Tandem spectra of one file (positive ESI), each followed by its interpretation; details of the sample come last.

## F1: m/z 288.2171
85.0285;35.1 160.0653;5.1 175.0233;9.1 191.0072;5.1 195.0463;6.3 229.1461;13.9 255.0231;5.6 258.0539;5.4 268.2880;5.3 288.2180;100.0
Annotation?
The ion is C15H30NO4+. RT = 215 s

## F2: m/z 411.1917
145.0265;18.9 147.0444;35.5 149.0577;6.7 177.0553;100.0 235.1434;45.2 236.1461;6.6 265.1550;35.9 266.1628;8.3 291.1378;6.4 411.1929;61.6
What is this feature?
Likely COc1cc(C=CC(=O)NCCCCNC(=O)C=Cc2ccc(O)cc2)ccc1O (C23H26N2O5, [M+H]+). RT = 205 s.
Ranked candidates for C23H26N2O5 [M+H]+: COc1cc(C=CC(=O)NCCCCNC(=O)C=Cc2ccc(O)cc2)ccc1O 70% | Coumaroyl feruloylputrescine, COc1cc(C=CC(=O)N(CCCCN)C(=O)C=Cc2ccc(O)cc2)ccc1O 4% | other 26%
Annotated peaks: 147.0444 C9H7O2+ coumaroyl acylium | 177.0553 C10H9O3+ feruloyl acylium | 235.1434 C13H19N2O2+ from *NCCCCNC(=O)C=Cc1ccc(O)cc1 | 265.1550 C14H21N2O3+ loss of C9H6O2 | 291.1378 C20H19O2+ loss of C3H8N2O3 | 411.1929 precursor

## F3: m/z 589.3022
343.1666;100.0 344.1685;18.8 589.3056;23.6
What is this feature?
[M+H]+ of C33H40N4O6; best candidate, uncertain: C=CC1=C(C)C(CC2=NC(=Cc3[nH]c(CC4NC(=O)C(C)=C4CC)c(C)c3CCC(=O)O)C(CCC(=O)O)=C2C)NC1=O. Class: Tetrapyrroles and derivatives. RT = 214 s.
Ranked candidates for C33H40N4O6 [M+H]+: C=CC1=C(C)C(CC2=NC(=Cc3[nH]c(CC4NC(=O)C(C)=C4CC)c(C)c3CCC(=O)O)C(CCC(=O)O)=C2C)NC1=O 52% | other 48%
Annotated peaks: 343.1666 C19H23N2O4+ | 589.3056 precursor

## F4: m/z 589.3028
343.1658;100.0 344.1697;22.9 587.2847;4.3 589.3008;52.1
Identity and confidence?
[M+H]+ of C33H40N4O6; best candidate, uncertain: C=CC1=C(C)C(CC2=NC(=Cc3[nH]c(CC4NC(=O)C(C)=C4CC)c(C)c3CCC(=O)O)C(CCC(=O)O)=C2C)NC1=O. RT = 215 s.
Ranked candidates for C33H40N4O6 [M+H]+: C=CC1=C(C)C(CC2=NC(=Cc3[nH]c(CC4NC(=O)C(C)=C4CC)c(C)c3CCC(=O)O)C(CCC(=O)O)=C2C)NC1=O 59% | other 41%
Annotated peaks: 343.1658 C19H23N2O4+ | 589.3008 precursor

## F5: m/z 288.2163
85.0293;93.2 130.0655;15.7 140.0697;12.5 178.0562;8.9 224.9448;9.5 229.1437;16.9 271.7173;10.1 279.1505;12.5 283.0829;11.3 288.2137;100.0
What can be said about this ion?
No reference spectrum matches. Tentative formulas, best first: C15H30NO4+ (score 0.19, explains 35%). Neutral losses: C3H9N to 229.1437. By mass alone: 85.0293 C4H5O2+. RT = 214 s

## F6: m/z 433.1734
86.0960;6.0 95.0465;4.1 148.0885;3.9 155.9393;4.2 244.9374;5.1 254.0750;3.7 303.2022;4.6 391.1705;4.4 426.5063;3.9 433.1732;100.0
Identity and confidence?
The ion is C23H26N2NaO5+. This ion alone may not settle the call. RT = 205 s

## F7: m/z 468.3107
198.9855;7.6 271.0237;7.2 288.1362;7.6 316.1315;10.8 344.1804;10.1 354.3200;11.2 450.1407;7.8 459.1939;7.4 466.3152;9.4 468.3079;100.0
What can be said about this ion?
Tentative composition C29H42NO4+. This scan alone may not settle the call. RT = 212 s

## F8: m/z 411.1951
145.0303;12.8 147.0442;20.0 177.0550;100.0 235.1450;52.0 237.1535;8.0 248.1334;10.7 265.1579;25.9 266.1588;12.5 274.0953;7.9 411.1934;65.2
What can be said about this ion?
C23H27N2O5+; most likely C23H26N2O5 as [M+H]+. No structure assigned. This scan alone may not settle the call. RT = 206 s.
Ranked candidates for C23H26N2O5 [M+H]+: COc1cc(C=CC(=O)NCCCCNC(=O)C=Cc2ccc(O)cc2)ccc1O 32% | Coumaroyl feruloylputrescine, COc1cc(C=CC(=O)N(CCCCN)C(=O)C=Cc2ccc(O)cc2)ccc1O 3% | other 65%
Annotated peaks: 147.0442 C9H7O2+ | 177.0550 C10H9O3+ | 235.1450 C13H19N2O2+ loss of C10H8O3 | 265.1579 C19H21O+ loss of C4H6N2O4 | 411.1934 precursor

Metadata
Organism or sample type: Homo sapiens
MS platform: impact
Sample metadata: clinical group: healthy; extract: ethanol-water (9:1); method: C18 reverse phase, ESI positive, Maxis Impact HD; time: day 6; material: feces
Study: Malawi Legume Study
